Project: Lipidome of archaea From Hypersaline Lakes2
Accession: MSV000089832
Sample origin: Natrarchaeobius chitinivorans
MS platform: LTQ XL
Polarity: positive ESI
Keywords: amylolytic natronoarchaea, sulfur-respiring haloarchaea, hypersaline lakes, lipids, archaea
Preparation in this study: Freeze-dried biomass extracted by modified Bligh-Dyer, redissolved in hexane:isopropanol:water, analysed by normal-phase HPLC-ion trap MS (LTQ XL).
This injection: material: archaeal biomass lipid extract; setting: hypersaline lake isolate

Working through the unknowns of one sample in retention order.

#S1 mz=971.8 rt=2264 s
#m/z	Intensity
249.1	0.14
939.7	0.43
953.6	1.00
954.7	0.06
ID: Tentative composition C61H104NaO7+. This ion alone may not settle the call.

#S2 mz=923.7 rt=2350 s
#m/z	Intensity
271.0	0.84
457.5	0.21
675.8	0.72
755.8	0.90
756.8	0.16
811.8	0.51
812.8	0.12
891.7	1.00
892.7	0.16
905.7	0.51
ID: Tentative composition C57H104KO6+.

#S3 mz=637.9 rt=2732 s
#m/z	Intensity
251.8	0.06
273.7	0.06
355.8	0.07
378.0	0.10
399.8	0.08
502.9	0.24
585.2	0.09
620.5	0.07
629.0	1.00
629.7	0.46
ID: Reads as inorganic or metal-containing ion.

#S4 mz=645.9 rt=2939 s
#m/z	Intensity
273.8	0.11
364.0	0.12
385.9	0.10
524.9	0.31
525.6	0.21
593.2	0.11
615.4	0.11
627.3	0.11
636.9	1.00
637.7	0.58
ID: Reads as inorganic or metal-containing ion.

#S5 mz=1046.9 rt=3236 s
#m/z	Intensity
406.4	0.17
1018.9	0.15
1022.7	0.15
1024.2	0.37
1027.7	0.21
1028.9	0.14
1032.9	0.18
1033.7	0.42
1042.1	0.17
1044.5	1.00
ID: Tentative composition C68H120NO6+.
